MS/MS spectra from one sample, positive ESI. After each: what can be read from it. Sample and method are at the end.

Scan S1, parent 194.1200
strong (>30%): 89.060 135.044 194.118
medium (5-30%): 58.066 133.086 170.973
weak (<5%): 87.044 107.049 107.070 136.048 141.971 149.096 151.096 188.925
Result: Likely formula C11H15NO2 ([M+H]+, ion C11H16NO2+). tR 3 s.
Peaks: 58.066 C3H8N+; 87.044 C4H7O2+; 107.049 C7H7O+ (loss of C4H9NO); 135.044 C8H7O2+ (loss of C3H9N); 194.118 C11H16NO2+ precursor

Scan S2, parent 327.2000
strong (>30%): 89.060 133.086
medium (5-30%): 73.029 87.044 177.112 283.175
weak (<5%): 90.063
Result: Tentatively heptaethylene glycol, OCCOCCOCCOCCOCCOCCOCCO (C14H30O8, [M+H]+). Likely class: Organooxygen compounds. tR 4 s.
Candidates for C14H30O8 [M+H]+, with the chance of each: 0.59 heptaethylene glycol, OCCOCCOCCOCCOCCOCCOCCO; 0.41 none of these
Peaks: 73.029 C3H5O2+; 87.044 C4H7O2+; 89.060 C4H9O2+; 133.086 C6H13O3+; 177.112 C8H17O4+; 283.175 C12H27O7+ (loss of C2H4O)

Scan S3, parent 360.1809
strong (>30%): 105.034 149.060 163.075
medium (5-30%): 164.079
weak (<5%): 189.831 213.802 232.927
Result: Tentatively Di(propylene glycol) dibenzoate, CC(COCC(C)OC(=O)c1ccccc1)OC(=O)c1ccccc1 (C20H22O5, [M+NH4]+). Likely class: Benzene and substituted derivatives. tR 4 s.
Candidates for C20H22O5 [M+NH4]+, with the chance of each: 0.61 Di(propylene glycol) dibenzoate, CC(COCC(C)OC(=O)c1ccccc1)OC(=O)c1ccccc1; 0.14 2-(2-benzoyloxypropoxy)propyl benzoate, CC(COC(=O)c1ccccc1)OCC(C)OC(=O)c1ccccc1; 0.06 2-(1-benzoyloxypropan-2-yloxy)propyl benzoate, CC(COC(=O)c1ccccc1)OC(C)COC(=O)c1ccccc1; 0.04 3-(3-benzoyloxypropoxy)propyl benzoate, O=C(OCCCOCCCOC(=O)c1ccccc1)c1ccccc1; 0.15 none of these
Peaks: 105.034 C7H5O+; 149.060 C9H9O2+; 163.075 C10H11O2+

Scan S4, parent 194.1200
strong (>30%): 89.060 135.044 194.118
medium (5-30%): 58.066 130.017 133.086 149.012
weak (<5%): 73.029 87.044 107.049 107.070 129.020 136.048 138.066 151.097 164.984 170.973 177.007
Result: Likely formula C11H15NO2 ([M+H]+, ion C11H16NO2+). tR 13 s.
Peaks: 58.066 C3H8N+; 87.044 C4H7O2+; 135.044 C8H7O2+ (loss of C3H9N); 194.118 C11H16NO2+ precursor

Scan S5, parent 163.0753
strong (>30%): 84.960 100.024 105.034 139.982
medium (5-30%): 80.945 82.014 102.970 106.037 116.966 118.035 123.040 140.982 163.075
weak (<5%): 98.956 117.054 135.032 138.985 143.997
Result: Ion formula probably C10H11O2+. May be an in-source fragment. Much of the strong signal is not assigned to this ion. tR 13 s.

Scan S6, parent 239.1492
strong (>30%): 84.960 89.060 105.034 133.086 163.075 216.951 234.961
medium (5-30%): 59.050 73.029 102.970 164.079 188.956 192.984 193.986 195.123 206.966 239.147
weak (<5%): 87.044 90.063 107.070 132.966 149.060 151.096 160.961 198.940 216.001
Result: Ion formula probably C10H23O6+. Much of the strong signal is not assigned to this ion. tR 14 s.

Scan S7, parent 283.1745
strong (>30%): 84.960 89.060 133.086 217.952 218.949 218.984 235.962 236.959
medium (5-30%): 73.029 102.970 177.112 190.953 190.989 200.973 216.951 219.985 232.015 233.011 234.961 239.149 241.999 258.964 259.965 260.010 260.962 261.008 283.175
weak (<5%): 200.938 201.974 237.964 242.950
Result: The ion is C12H27O7+. Much of the strong signal is not assigned to this ion. tR 14 s.

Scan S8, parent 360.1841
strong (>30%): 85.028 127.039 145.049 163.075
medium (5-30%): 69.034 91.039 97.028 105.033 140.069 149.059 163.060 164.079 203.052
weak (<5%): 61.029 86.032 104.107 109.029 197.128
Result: Ion formula probably C13H30NO10+. This scan alone may not settle the call. tR 26 s.
Peaks: 69.034 C4H5O+; 85.028 C4H5O2+; 91.039 C3H7O3+; 97.028 C5H5O2+; 105.033 C7H5O+; 109.029 C6H5O2+; 127.039 C6H7O3+; 145.049 C6H9O4+; 149.059 C9H9O2+; 163.060 C6H11O5+; 163.075 C10H11O2+

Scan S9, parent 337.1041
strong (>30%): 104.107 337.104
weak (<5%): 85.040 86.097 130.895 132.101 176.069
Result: Ion formula probably C18H18NaO5+. This scan alone may not settle the call. tR 26 s.

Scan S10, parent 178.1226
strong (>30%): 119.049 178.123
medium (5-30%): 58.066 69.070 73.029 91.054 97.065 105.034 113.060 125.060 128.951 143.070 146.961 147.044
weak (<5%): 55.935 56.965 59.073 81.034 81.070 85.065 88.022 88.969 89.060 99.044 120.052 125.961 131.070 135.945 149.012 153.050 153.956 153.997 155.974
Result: [M]+ of C11H16NO; a weak lead is trimethyl(phenacyl)azanium, C[N+](C)(C)CC(=O)c1ccccc1 or something close to it. tR 28 s.
Candidates for C11H16NO [M]+, with the chance of each: 0.25 trimethyl(phenacyl)azanium, C[N+](C)(C)CC(=O)c1ccccc1; 0.75 none of these
Peaks: 58.066 C3H8N+; 69.070 C5H9+; 85.065 C5H9O+ (loss of C6H7N); 91.054 C7H7+ (loss of C4H9NO); 97.065 C6H9O+ (loss of C5H7N); 105.034 C7H5O+ (loss of C4H11N); 119.049 C8H7O+ (loss of C3H9N); 178.123 C11H16NO+ precursor

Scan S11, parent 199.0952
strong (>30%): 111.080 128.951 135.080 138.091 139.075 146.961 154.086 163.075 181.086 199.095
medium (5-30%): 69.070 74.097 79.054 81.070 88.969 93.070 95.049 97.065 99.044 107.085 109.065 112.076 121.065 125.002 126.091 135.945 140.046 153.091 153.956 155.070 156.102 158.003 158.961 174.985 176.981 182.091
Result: Likely formula C10H14O4 ([M+H]+, ion C10H15O4+). This scan alone may not settle the call. tR 40 s.
Candidates for C10H14O4 [M+H]+, with the chance of each: 0.28 1-(2-methyl-5-oxooxolan-2-yl)pentane-1,4-dione, CC(=O)CCC(=O)C1(C)CCC(=O)O1; 0.05 2-(3-carboxy-2-hydroxypropyl)-3-methyl-2-cyclopentenone, CC1=C(CC(O)CC(=O)O)C(=O)CC1; 0.03 Stagonolide d, CC1OC(=O)CCC(O)C=CC2OC12; 0.64 none of these
Peaks: 69.070 C5H9+; 79.054 C6H7+; 81.070 C6H9+; 93.070 C7H9+; 95.049 C6H7O+; 97.065 C6H9O+; 99.044 C5H7O2+; 107.085 C8H11+ (loss of C2H4O4); 109.065 C7H9O+ (loss of C3H6O3); 111.080 C7H11O+ (loss of C3H4O3); 121.065 C8H9O+ (loss of C2H6O3); 135.080 C9H11O+ (loss of CH2O2 + H2O); 139.075 C8H11O2+ (loss of C2H4O2); 153.091 C9H13O2+ (loss of CH2O2); 155.070 C8H11O3+ (loss of C2H4O); 163.075 C10H11O2+ (loss of 2 H2O); 181.086 C10H13O3+ (loss of H2O); 199.095 C10H15O4+ precursor

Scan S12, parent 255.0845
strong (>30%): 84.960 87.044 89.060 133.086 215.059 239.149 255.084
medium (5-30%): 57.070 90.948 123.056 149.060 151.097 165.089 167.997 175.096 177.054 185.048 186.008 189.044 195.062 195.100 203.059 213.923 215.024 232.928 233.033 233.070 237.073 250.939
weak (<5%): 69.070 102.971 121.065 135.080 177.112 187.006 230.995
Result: Ion formula probably C10H16NaO6+. tR 43 s.

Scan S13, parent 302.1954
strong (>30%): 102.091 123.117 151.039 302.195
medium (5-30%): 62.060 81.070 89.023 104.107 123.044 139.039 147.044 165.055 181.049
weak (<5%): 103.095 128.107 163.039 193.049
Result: Likely CC1(C)CC(OC(=O)CCC(=O)O)CC(C)(C)N1CCO (C15H27NO5, [M+H]+). tR 43 s.
Candidates for C15H27NO5 [M+H]+, with the chance of each: 0.70 CC1(C)CC(OC(=O)CCC(=O)O)CC(C)(C)N1CCO; 0.30 none of these
Peaks: 62.060 C2H8NO+; 81.070 C6H9+; 89.023 C3H5O3+; 102.091 C5H12NO+; 104.107 C5H14NO+; 123.044 C7H7O2+; 123.117 C9H15+; 128.107 C7H14NO+; 139.039 C7H7O3+; 147.044 C9H7O2+; 151.039 C8H7O3+; 163.039 C9H7O3+; 165.055 C9H9O3+; 302.195 C15H28NO5+ precursor

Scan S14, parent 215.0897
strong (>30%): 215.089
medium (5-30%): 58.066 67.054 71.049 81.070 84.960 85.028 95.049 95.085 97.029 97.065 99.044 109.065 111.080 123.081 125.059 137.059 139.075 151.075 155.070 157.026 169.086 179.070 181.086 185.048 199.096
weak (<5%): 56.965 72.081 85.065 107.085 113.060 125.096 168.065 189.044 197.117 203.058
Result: Mass differences fit 2 H2O to 179.070, CH2O2 + H2O to 151.075. Fragments with one fitting formula: 107.085 C8H11+, 95.085 C7H11+, 85.028 C4H5O2+, 81.070 C6H9+, 72.081 C4H10N+, 58.066 C3H8N+. tR 44 s.

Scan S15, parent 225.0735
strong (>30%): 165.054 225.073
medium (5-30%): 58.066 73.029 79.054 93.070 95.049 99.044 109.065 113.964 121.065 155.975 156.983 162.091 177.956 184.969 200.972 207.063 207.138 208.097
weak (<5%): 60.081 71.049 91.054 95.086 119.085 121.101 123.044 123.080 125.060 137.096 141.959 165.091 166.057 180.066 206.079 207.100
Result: Likely formula C9H14O5 ([M+Na]+, ion C9H14NaO5+). This scan alone may not settle the call. tR 44 s.
Peaks: 71.049 C4H7O+; 73.029 C3H5O2+; 79.054 C6H7+; 91.054 C7H7+; 93.070 C7H9+; 95.049 C6H7O+; 95.086 C7H11+; 99.044 C5H7O2+; 109.065 C7H9O+; 121.065 C8H9O+; 123.044 C7H7O2+; 123.080 C8H11O+; 125.060 C7H9O2+; 165.054 C9H9O3+ (loss of H5NaO2); 207.063 C9H12NaO4+ (loss of H2O); 225.073 C9H14NaO5+ precursor

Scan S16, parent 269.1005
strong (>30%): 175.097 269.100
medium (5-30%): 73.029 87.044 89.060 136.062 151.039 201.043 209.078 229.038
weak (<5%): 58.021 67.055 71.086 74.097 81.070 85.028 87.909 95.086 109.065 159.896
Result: Ion formula probably C11H18NaO6+. This scan alone may not settle the call. tR 44 s.
Peaks: 67.055 C5H7+; 71.086 C5H11+; 73.029 C3H5O2+; 81.070 C6H9+; 85.028 C4H5O2+; 87.044 C4H7O2+; 89.060 C4H9O2+; 95.086 C7H11+; 109.065 C7H9O+; 151.039 C8H7O3+; 175.097 C8H15O4+ (loss of C3H3NaO2); 209.078 C9H14NaO4+ (loss of C2H4O2); 269.100 C11H18NaO6+ precursor

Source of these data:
Sample origin: Homo sapiens
Instrument: Q Exactive
Extract: ethanol-water (9:1)
Time: day 3
Method: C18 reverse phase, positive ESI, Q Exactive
Material: oral cavity swab
Tags: SEED, untargeted metabolomics, fecal
Repository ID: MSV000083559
